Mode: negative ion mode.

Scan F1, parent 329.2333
strong (>30%): 59.0137 [C2H3O2-] 143.0709 [C7H11O3-]
medium (5-30%): 87.0088 [C3H3O3-] 99.0455 [C5H7O2-] 121.0915 131.9873 138.8854
Interpretation: Ion formula C18H33O5-; adduct and structure open. This scan alone may not settle the call. Estimated probability 0.91. The spectrum may be mixed. RT 7.0 min. CE 30.

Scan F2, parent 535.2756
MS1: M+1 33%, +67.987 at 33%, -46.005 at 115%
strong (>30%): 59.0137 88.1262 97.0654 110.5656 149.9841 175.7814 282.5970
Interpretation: Best ion formula, uncertain: C25H43O12-. Another ion of the same compound would help confirm this. Some main peaks are unassigned, so the spectrum may be mixed. RT 7.0 min. CE 30.

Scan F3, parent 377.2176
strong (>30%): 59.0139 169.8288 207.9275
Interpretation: Best ion formula, uncertain: C18H33O8-. The spectrum may be mixed. RT 7.0 min. CE 30.

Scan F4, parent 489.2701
strong (>30%): 59.0138 [C2H3O2-] 87.0086 [C3H3O3-] 89.9581 96.0424 113.0615 [C6H9O2-] 143.0721 [C7H11O3-] 181.9540
Interpretation: Best ion formula, uncertain: C24H41O10-. Estimated probability 0.65. The spectrum may be mixed. RT 7.0 min. CE 30.

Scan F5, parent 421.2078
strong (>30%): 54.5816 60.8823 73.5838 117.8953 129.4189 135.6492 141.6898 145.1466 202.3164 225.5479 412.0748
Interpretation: Ion formula C19H33O10-; adduct and structure open. This scan alone may not settle the call. Some main peaks are unassigned, so the spectrum may be mixed. The spectrum may be mixed. RT 7.0 min. CE 30.

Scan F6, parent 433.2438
strong (>30%): 59.0139 [C2H3O2-]
medium (5-30%): 87.0087 [C3H3O3-] 99.0448 [C5H7O2-] 117.0249 143.0714 [C7H11O3-] 264.1074 329.0081 367.1674 424.3443
Interpretation: Best ion formula, uncertain: C21H37O9-. Estimated probability 0.60. The spectrum may be mixed. RT 7.0 min. CE 30.

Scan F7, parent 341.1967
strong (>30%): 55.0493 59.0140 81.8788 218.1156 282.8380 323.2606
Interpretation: Best ion formula, uncertain: C18H29O6-. The spectrum may be mixed. RT 7.0 min. CE 30.

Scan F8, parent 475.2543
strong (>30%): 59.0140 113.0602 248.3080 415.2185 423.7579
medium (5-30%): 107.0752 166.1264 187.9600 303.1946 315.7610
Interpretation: Ion formula C23H39O10-; adduct and structure open. This scan alone may not settle the call. Some main peaks are unassigned, so the spectrum may be mixed. The spectrum may be mixed. RT 7.1 min. CE 30.

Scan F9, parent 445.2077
strong (>30%): 59.0137 [C2H3O2-]
medium (5-30%): 85.4565 290.0627
Interpretation: Best ion formula, uncertain: C21H33O10-. This scan alone may not settle the call. Estimated probability 0.89. The spectrum may be mixed. RT 7.1 min. CE 30.

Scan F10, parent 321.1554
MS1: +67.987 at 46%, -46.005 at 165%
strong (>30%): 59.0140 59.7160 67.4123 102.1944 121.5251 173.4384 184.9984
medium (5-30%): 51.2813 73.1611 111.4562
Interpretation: Best ion formula, uncertain: C14H25O8-. This scan alone may not settle the call. Some main peaks are unassigned, so the spectrum may be mixed. RT 7.1 min. CE 30.

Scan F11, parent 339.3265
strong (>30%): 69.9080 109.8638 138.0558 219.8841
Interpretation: Best ion formula, uncertain: C22H43O2-. This scan alone may not settle the call. The spectrum may be mixed. RT 7.1 min. CE 30.

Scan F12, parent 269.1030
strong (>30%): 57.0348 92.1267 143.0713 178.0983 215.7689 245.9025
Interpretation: Best ion formula, uncertain: C13H17O6-. This scan alone may not settle the call. The spectrum may be mixed. RT 7.1 min. CE 30.

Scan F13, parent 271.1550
strong (>30%): 57.0346 [C3H5O-] 59.0140 [C2H3O2-] 69.0346 [C4H5O-] 87.0088 [C3H3O3-] 97.0356 97.0660 [C6H9O-] 154.8098 271.1555 [C14H23O5- (precursor)]
Interpretation: Best ion formula, uncertain: C14H23O5-. Estimated probability 0.57. The spectrum may be mixed. RT 7.1 min. CE 30.

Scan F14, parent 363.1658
strong (>30%): 59.0137 [C2H3O2-] 113.0609 [C6H9O2-]
medium (5-30%): 51.9023 55.8882 78.3580 88.6752
Interpretation: Ion formula C16H27O9-; adduct and structure open. Estimated probability 0.96. The spectrum may be mixed. RT 7.1 min. CE 30.

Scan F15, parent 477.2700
strong (>30%): 57.0347 [C3H5O-] 59.0137 [C2H3O2-] 113.0606 [C6H9O2-]
medium (5-30%): 61.9883 87.0088 [C3H3O3-] 93.1008 99.0450 [C5H7O2-] 342.3202 470.1271
Interpretation: Best ion formula, uncertain: C23H41O10-. This scan alone may not settle the call. Estimated probability 0.85. The spectrum may be mixed. RT 7.1 min. CE 30.

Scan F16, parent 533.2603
strong (>30%): 57.0348 [C3H5O-] 59.0139 [C2H3O2-] 61.9885 113.0607 [C6H9O2-] 127.0771 [C7H11O2-] 290.2091 471.9310
Interpretation: Best ion formula, uncertain: C25H41O12-. Another ion of the same compound would help confirm this. Estimated probability 0.55. The spectrum may be mixed. RT 7.1 min. CE 30.

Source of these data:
Species: Caenorhabditis elegans
Acquired on: Thermo Orbitrap ID-X Tribrid
Sample metadata: genotype: osm-8(dr170) mutant; method: negative mode lipidomics, C18; medium: NGM plates with OP50, 51 mM NaCl; material: whole worms (day 1 adults); time: day 1 adult; chromatography: Reversed phase; Thermo Accucore Vanquish C18+ UHPLC (100 x 2.1mm, 1.5um)
Dataset: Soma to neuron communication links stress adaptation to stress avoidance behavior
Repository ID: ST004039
